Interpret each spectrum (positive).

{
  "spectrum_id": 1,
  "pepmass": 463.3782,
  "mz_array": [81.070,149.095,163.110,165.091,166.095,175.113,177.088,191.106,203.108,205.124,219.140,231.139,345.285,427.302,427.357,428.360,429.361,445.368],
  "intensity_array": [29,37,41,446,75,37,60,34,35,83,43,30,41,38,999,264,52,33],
  "label": ["","","C11H15O+","C10H13O2+","","","","","","","","","","","C29H47O2+ loss of 2 H2O","","",""]
}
The ion is C29H51O4+. This scan alone may not settle the call. RT = 7.5 min

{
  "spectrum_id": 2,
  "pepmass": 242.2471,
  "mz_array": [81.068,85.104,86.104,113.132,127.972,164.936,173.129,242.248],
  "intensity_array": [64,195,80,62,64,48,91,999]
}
The ion is C15H32NO+. This scan alone may not settle the call. RT = 7.6 min

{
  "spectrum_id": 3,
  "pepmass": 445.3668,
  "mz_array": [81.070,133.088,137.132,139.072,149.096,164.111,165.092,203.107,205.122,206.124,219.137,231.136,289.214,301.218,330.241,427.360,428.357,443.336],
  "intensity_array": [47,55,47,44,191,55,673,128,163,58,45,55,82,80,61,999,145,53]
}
The ion is C29H49O3+. This scan alone may not settle the call. RT = 7.5 min

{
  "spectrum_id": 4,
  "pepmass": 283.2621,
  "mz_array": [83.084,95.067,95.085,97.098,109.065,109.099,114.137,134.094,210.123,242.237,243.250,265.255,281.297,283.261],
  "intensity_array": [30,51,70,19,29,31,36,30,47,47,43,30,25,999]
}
The ion is C18H35O2+. RT = 7.6 min

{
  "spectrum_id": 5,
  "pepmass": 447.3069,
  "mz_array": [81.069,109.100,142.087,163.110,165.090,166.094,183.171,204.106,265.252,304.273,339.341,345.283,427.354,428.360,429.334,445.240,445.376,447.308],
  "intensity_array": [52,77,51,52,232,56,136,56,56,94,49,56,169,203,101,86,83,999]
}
Small ions: 109.100 C8H13+, 81.069 C6H9+. RT = 7.8 min

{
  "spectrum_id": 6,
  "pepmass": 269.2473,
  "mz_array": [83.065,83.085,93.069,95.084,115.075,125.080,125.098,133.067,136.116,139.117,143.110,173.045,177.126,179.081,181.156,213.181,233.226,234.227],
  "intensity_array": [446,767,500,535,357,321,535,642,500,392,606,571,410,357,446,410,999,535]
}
Likely formula C17H32O2 ([M+H]+, ion C17H33O2+). Some main peaks are unassigned, so the spectrum may be mixed. RT = 7.6 min

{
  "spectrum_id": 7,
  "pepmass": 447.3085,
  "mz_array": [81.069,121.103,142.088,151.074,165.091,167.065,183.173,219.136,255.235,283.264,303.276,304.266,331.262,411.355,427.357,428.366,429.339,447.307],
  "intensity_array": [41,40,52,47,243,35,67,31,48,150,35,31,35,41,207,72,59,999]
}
Small ions: 165.091 C10H13O2+. RT = 7.7 min

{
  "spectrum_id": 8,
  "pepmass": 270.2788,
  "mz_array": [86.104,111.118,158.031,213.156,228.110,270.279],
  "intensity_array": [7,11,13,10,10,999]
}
Ion formula probably C17H36NO+. RT = 7.7 min

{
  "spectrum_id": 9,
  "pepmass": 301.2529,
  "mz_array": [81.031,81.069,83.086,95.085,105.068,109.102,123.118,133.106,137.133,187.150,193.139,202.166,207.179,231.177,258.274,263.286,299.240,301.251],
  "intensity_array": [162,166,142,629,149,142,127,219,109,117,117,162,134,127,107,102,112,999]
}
Ion formula probably C21H33O+. RT = 7.6 min

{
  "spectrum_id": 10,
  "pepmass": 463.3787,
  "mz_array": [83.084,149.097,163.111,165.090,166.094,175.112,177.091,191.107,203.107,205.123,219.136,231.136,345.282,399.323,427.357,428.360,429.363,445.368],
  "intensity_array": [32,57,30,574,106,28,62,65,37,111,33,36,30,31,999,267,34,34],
  "label": ["","","","C10H13O2+","","","C11H13O2+","","","C13H17O2+","","","","","C29H47O2+ loss of 2 H2O","","",""]
}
Tentatively Cc1c(C)c2c(c(C)c1O)CCC(C)(CCCC(C)CCCC(C)(O)CCCC(C)(C)O)O2 or a related isomer (C29H50O4, [M+H]+). RT = 7.5 min.
Structure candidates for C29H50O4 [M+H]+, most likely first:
- Cc1c(C)c2c(c(C)c1O)CCC(C)(CCCC(C)CCCC(C)(O)CCCC(C)(C)O)O2: 37%
- CC1=C(C)C(=O)C(CCC(C)(O)CCCC(C)CCCC(C)CCCC(C)(C)O)=C(C)C1=O: 10%
- Cc1c(C)c2c(c(C)c1O)CCC(C)(CCCC(C)CC(O)CC(C)CCCC(C)(C)O)O2: 9%
- Cc1c(C)c2c(c(C)c1O)CC(O)C(C)(CCCC(C)CCCC(C)CCCC(C)CO)O2 (in silico): 4%
- something else: 40%

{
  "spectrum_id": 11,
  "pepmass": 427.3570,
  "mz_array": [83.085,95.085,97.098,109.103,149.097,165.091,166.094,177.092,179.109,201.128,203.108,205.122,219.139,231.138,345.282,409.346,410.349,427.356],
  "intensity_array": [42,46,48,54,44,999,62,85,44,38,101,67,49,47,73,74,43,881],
  "label": ["C6H11+","C7H11+","","","","C10H13O2+","","","","","","C13H17O2+","","C15H19O2+","","C29H45O+ loss of H2O","","precursor"]
}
Likely formula C29H46O2 ([M+H]+, ion C29H47O2+). This scan alone may not settle the call. RT = 7.5 min.
Structure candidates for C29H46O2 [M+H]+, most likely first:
- CC(C)=CCCC(C)=CCCC(C)CCCC1(C)CCc2c(C)c(O)c(C)c(C)c2O1: 25%
- Cc1c(C)c2c(c(C)c1O)CCC(C)(CCCC(C)CC=CC(C)C=CCC(C)C)O2: 10%
- C=CC(C(C)CCC=C(C)CCCC(C)C)C1(C)CCc2c(C)c(O)c(C)c(C)c2O1: 7%
- something else: 58%

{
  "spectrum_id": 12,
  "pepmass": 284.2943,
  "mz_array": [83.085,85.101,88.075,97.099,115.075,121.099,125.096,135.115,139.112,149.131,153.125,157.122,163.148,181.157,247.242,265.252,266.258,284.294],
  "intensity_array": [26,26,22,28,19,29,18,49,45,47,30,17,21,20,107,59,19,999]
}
Likely formula C18H37NO ([M+H]+, ion C18H38NO+). RT = 7.8 min

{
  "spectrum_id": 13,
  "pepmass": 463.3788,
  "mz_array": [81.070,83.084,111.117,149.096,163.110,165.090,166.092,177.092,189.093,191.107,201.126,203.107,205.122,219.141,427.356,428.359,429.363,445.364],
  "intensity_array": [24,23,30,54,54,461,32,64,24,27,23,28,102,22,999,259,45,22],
  "label": ["","","","C10H13O+","C11H15O+","C10H13O2+","","","","","","","C13H17O2+","","C29H47O2+ loss of 2 H2O","","",""]
}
Tentatively Cc1c(C)c2c(c(C)c1O)CCC(C)(CCCC(C)CCCC(C)(O)CCCC(C)(C)O)O2 or a related isomer (C29H50O4, [M+H]+). Likely class: Prenol lipids. RT = 7.5 min.
Structure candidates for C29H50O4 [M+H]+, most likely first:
- Cc1c(C)c2c(c(C)c1O)CCC(C)(CCCC(C)CCCC(C)(O)CCCC(C)(C)O)O2: 37%
- CC1=C(C)C(=O)C(CCC(C)(O)CCCC(C)CCCC(C)CCCC(C)(C)O)=C(C)C1=O: 10%
- Cc1c(C)c2c(c(C)c1O)CCC(C)(CCCC(C)CC(O)CC(C)CCCC(C)(C)O)O2: 9%
- Cc1c(C)c2c(c(C)c1O)CC(O)C(C)(CCCC(C)CCCC(C)CCCC(C)CO)O2 (in silico): 4%
- something else: 40%

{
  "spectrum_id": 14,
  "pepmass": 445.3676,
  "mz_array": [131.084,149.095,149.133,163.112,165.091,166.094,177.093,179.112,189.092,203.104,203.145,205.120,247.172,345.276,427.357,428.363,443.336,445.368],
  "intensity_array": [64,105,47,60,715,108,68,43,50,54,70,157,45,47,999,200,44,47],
  "label": ["","C10H13O+","C11H17+","","C10H13O2+","","","","","","","","","C23H37O2+","C29H47O2+ loss of H2O","","","precursor"]
}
Likely formula C29H48O3 ([M+H]+, ion C29H49O3+). RT = 7.5 min.
Structure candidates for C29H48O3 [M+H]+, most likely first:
- Cc1c(C)c2c(c(C)c1O)CC(=O)C(C)(CCCC(C)CCCC(C)CCCC(C)C)O2: 4%
- Cc1c(C)c2c(c(C)c1O)CCC(C)(CCCC(C)CCCC(C)CCCC(C)C=O)O2 (in silico): 3%
- Cc1c(C)c2c(c(C)c1O)CCC(C)(CCCC(C)CCCC(C)CCCC1(C)CO1)O2 (in silico): 3%
- something else: 90%

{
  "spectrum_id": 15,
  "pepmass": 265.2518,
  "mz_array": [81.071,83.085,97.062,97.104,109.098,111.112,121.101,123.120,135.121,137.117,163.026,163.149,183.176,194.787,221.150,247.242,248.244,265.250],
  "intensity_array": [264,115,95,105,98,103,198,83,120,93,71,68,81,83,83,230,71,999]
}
The ion is C18H33O+. This scan alone may not settle the call. RT = 7.7 min

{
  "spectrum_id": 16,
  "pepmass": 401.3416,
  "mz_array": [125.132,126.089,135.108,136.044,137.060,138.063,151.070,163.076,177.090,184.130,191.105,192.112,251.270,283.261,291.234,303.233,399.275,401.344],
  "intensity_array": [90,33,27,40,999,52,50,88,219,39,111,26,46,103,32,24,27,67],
  "label": ["C9H17+","","","","C8H9O2+","","","C10H11O2+","C11H13O2+","","C12H15O2+","","","C18H35O2+","","","",""]
}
Likely formula C27H44O2 ([M+H]+, ion C27H45O2+). RT = 7.6 min.
Structure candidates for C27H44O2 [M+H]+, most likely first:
- CC(=CCCC(C)CCCC1(C)CCc2cc(O)cc(C)c2O1)CCCC(C)C: 30%
- C=C(CCCC(C)CCCC(C)CCCC(C)C)CCC1=CC(=O)C=C(C)C1=O: 3%
- something else: 67%

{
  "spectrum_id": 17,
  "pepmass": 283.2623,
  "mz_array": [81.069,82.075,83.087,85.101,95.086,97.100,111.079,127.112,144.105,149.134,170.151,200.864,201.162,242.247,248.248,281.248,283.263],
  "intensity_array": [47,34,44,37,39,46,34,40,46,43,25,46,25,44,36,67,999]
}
Likely formula C18H34O2 ([M+H]+, ion C18H35O2+). RT = 7.6 min

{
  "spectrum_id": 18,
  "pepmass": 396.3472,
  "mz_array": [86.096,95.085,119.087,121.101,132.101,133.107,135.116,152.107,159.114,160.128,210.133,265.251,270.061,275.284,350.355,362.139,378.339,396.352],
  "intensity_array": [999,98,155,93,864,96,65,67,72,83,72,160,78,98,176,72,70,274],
  "label": ["C5H12N+","C7H11+","","C9H13+","C6H14NO2+","","C10H15+","C9H14NO+","","","","C18H33O+","","","","","",""]
}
Likely formula C24H45NO3 ([M+H]+, ion C24H46NO3+). RT = 7.7 min

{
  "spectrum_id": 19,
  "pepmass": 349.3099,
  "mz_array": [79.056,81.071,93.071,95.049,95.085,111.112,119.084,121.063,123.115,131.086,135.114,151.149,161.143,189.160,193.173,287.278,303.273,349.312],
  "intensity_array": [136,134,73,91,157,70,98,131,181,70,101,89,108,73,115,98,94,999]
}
Small ions: 131.086 C10H11+, 119.084 C9H11+, 95.085 C7H11+, 95.049 C6H7O+. RT = 7.6 min

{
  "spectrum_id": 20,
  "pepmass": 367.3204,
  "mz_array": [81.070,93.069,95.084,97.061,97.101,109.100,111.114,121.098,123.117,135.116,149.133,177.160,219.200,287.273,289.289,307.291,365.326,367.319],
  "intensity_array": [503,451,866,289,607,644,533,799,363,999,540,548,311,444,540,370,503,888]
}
The ion is C23H43O3+. RT = 7.7 min

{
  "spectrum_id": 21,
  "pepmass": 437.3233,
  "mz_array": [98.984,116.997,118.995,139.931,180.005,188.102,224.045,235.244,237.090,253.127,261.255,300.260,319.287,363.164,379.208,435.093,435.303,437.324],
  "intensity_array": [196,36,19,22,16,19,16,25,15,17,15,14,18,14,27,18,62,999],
  "label": ["","","CH4NaO5+","","","","","","","","","","","","","","","precursor"]
}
Ion formula probably C24H46NaO5+. This ion alone may not settle the call. RT = 7.8 min

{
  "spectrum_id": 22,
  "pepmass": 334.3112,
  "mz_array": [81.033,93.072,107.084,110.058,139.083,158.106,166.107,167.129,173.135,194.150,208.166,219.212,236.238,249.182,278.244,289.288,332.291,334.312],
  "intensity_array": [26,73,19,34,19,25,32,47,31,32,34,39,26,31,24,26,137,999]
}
Precursor loses CH3NO to 289.288. Small ions: 81.033 C5H5O+. RT = 7.8 min

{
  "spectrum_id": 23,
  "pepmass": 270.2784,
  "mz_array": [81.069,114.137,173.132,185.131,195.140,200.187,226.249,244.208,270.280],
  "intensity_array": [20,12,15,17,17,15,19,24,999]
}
Ion formula probably C17H36NO+. This scan alone may not settle the call. RT = 7.7 min

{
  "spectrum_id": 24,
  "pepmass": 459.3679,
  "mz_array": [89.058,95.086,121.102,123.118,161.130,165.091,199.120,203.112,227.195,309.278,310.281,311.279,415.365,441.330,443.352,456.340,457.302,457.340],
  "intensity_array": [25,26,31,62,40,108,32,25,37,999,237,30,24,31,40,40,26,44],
  "label": ["","","","","","C10H13O2+","","","","C20H37O2+","","","","","","","",""]
}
Tentatively the lipid FA 18:1 ester of tetraethylene glycol (C26H50O6, [M+H]+). This scan alone may not settle the call. RT = 7.8 min

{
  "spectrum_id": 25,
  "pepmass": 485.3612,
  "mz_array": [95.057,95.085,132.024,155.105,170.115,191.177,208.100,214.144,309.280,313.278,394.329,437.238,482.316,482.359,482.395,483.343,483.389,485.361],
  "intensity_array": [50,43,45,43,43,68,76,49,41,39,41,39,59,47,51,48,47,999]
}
Ion formula probably C31H49O4+. This scan alone may not settle the call. RT = 7.5 min

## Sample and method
Organism or sample type: Homo sapiens
Mass spectrometer: maXis
Study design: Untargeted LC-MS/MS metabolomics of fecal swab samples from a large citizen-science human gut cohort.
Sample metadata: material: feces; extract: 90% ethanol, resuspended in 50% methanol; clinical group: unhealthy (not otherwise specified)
Study: AmericanGut3K dataset
